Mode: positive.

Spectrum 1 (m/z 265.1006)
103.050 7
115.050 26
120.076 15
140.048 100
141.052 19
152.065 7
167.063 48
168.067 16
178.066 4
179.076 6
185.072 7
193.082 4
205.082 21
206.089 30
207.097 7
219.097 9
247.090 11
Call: Mass differences fit H2O to 247.090. By mass alone: 103.050 C3H7N2O2+. No formula scored well. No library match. Retention 516 s.

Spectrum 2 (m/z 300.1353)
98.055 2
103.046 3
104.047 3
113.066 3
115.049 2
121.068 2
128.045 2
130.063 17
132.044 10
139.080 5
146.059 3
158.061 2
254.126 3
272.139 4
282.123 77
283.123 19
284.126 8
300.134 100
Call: C16H18N3O3+; most likely C16H17N3O3 as [M+H]+. No structure assigned. Retention 517 s.
Candidates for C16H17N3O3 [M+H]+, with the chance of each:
  0.22 O=C1C2CC3(O)c4ccccc4NC3N2C(=O)C2CCCN12
  0.06 O=C1NC(CC23OC2Nc2ccccc23)C(=O)N2CCCC12 (in silico)
  0.04 CC12CCC(=O)N1C(Cc1c[nH]c3ccccc13)C(=O)N2O
  0.68 none of these
Annotated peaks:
  m/z 132.044 C8H6NO+ loss of C8H12N2O2
  m/z 272.139 C15H18N3O2+ loss of CO
  m/z 282.123 C16H16N3O2+ loss of H2O
  m/z 300.134 precursor

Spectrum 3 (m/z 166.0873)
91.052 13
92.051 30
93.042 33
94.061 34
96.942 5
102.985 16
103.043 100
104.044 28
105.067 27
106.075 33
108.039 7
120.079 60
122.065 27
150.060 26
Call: Ion formula C9H12NO2+; adduct and structure open. This scan alone may not settle the call. Much of the strong signal is not assigned to this ion. Retention 525 s.

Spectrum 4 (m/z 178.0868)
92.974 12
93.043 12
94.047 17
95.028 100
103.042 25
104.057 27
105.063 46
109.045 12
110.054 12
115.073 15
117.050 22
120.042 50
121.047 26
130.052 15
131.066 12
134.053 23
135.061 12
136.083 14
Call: C10H12NO2+; most likely C10H11NO2 as [M+H]+. No structure assigned. Much of the strong signal is not assigned to this ion. Retention 537 s.

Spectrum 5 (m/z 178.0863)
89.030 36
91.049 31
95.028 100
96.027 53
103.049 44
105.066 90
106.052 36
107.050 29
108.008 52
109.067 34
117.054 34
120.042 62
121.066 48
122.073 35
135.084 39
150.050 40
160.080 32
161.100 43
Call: C10H12NO2+; most likely C10H11NO2 as [M+H]+. No structure assigned. Much of the strong signal is not assigned to this ion. Retention 541 s.

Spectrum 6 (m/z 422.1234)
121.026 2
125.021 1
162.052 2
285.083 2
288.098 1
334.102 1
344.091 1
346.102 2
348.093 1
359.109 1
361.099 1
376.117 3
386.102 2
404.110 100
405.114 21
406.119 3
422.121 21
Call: Tentative formulas, best first: C21H21NNaO7+ 0.30; C15H24N3O9S+ 0.15. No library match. Retention 551 s.

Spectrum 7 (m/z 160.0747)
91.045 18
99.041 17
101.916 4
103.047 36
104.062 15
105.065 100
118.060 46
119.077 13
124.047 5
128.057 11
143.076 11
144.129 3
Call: Tentative composition C10H10NO+. This scan alone may not settle the call. Much of the strong signal is not assigned to this ion. Retention 634 s.

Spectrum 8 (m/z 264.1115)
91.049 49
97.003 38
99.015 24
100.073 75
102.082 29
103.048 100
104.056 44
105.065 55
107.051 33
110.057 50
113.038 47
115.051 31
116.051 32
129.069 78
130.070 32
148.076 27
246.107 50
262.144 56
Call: By mass alone: 113.038 C9H5+, 105.065 C3H9N2O2+. No formula scored well. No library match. Retention 639 s.

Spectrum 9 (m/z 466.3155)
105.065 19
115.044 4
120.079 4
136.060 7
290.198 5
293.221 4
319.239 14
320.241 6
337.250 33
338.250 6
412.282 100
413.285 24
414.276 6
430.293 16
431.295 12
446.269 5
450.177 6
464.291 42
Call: Tentative composition C26H44NO6+. This scan alone may not settle the call. Retention 713 s.

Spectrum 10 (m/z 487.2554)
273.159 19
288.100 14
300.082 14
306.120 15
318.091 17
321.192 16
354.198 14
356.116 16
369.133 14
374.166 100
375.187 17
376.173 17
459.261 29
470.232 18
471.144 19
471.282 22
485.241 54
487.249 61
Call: Mass differences fit CO to 459.261. Tentative formulas, best first: C22H39N4O6S+ 0.11. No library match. Retention 731 s.

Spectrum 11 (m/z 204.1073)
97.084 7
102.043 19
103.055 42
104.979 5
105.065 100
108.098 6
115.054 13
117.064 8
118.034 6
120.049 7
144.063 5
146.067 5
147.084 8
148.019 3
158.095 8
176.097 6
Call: By mass alone: 105.065 C3H9N2O2+. No formula scored well. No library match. Retention 743 s.

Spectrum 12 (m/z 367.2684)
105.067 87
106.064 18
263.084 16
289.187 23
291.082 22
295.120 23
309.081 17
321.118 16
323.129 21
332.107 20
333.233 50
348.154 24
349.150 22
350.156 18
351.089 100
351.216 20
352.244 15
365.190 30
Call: No formula scored well. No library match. Retention 752 s.

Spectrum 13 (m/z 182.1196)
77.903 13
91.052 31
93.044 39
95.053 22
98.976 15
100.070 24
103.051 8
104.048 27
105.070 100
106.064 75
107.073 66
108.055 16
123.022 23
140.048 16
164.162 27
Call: No formula scored well. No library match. Retention 752 s.

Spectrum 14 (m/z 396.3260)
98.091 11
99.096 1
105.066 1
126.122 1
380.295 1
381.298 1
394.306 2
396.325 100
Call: Tentative composition C27H42NO+. This scan alone may not settle the call. Retention 775 s.

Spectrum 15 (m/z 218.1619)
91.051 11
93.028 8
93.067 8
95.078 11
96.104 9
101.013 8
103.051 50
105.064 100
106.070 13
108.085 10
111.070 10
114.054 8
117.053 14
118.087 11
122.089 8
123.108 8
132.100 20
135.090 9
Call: No formula scored well. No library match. Retention 793 s.

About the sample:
Sample origin: Niallia circulans
Acquired on: micrOTOF-Q II
Preparation in this study: Cultivation in A1 liquid medium, ethyl acetate extraction, LC-MS on micrOTOF-Q II.
Run details: material: culture extract; extract: ethyl acetate; medium: A1 liquid medium
Study: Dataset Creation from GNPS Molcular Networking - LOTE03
Tags: Marine, Bacteria
MassIVE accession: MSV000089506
